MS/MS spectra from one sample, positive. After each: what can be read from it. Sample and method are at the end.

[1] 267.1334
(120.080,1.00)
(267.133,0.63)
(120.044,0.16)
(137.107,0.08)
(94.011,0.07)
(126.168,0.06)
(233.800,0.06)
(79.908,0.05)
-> Tentative composition C13H19N2O4+. Class: Carboxylic acids and derivatives. Estimated probability 0.63. RT 246 s.
Peak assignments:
267.133 precursor
137.107 C8H13N2+
120.080 C8H10N+
120.044 C7H6NO+
Ranked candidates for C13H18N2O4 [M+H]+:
O=C(O)CCC(NCCCc1cccnc1)C(=O)O (in silico), p=0.17
none of these, p=0.83

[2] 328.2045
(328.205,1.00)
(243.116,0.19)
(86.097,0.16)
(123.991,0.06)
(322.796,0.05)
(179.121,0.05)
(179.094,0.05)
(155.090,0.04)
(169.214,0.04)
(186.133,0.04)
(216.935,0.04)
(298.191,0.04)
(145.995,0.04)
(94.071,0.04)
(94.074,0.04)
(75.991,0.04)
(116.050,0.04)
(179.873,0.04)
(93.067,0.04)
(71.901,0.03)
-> Low-mass fragments fit 116.050 C8H6N+, 86.097 C5H12N+. Possible markers: 86.097 (leucine or isoleucine immonium). RT 251 s.

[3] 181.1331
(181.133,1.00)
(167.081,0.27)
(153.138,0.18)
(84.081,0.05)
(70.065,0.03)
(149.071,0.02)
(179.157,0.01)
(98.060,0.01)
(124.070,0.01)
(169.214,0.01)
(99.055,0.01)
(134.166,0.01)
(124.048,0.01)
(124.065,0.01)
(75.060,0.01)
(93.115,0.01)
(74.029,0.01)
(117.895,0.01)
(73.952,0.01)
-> Tentative composition C10H17N2O+. This spectrum alone may not be enough to confirm it. RT 264 s.

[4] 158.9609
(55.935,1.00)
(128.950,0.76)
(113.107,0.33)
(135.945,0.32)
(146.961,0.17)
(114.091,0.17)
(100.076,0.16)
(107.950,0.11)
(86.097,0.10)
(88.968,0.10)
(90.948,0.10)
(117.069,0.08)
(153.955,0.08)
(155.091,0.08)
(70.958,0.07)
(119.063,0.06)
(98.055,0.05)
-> Reads as inorganic or metal-containing ion. Estimated probability 0.80. RT 271 s.

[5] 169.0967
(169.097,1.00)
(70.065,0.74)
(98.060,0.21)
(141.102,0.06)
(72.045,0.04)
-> Likely Cyclo(-Ala-Pro), CC1N=C(O)C2CCCN2C1=O (C8H12N2O2, [M+H]+). Class: Carboxylic acids and derivatives. Estimated probability 0.71. RT 274 s.
Peak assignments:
169.097 precursor
141.102 C7H13N2O+
98.060 C5H8NO+
72.045 C3H6NO+
70.065 C4H8N+ pyrrolinium (proline/pyrrolidine immonium)
Ranked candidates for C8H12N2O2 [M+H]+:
Cyclo(-Ala-Pro), CC1N=C(O)C2CCCN2C1=O, p=0.71
none of these, p=0.29

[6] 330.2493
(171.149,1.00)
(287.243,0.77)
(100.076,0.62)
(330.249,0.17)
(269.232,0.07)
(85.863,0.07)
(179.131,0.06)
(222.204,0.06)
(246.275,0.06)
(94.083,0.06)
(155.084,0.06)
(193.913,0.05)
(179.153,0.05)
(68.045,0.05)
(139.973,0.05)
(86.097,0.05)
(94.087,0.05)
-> Precursor loses HNCO to 287.243. Low-mass fragments fit 171.149 C9H19N2O+, 100.076 C5H10NO+. Formula candidates: C15H32N5O3+ (score 0.43, explains 55%). RT 279 s.

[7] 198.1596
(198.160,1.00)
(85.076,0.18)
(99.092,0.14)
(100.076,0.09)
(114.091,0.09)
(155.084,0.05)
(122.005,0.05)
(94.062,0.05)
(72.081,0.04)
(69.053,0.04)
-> Tentative composition C10H20N3O+. Estimated probability 0.70. RT 280 s.
Peak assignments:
198.160 precursor
114.091 C6H12NO+
100.076 C5H10NO+
99.092 C5H11N2+
85.076 C4H9N2+
72.081 C4H10N+

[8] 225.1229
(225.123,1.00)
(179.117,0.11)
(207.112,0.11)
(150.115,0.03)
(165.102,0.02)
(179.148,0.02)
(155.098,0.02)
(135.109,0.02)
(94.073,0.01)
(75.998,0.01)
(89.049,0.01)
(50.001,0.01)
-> C11H17N2O3+; most likely C11H16N2O3 as [M+H]+. No structure assigned. Estimated probability 0.87. RT 281 s.
Peak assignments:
225.123 precursor
207.112 C11H15N2O2+
179.117 C10H15N2O+
165.102 C9H13N2O+
150.115 C9H14N2+•
Ranked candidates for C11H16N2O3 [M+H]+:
CCC(C(=O)O)c1cnc(C(C)C)c(=O)[nH]1 (in silico), p=0.07
CC(C)Cc1cc(=O)[nH]c(CCC(=O)O)n1 (in silico), p=0.03
COc1nc(C(C)C)cnc1C(C)C(=O)O (in silico), p=0.03
none of these, p=0.87

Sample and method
Method: positive ionization, MS/MS, C18 HPLC-HRMS
Run type: pooled QC
Study: Comparative metabolomics with Metaboseek reveals functions of peroxisomal alpha-oxidation in C. elegans
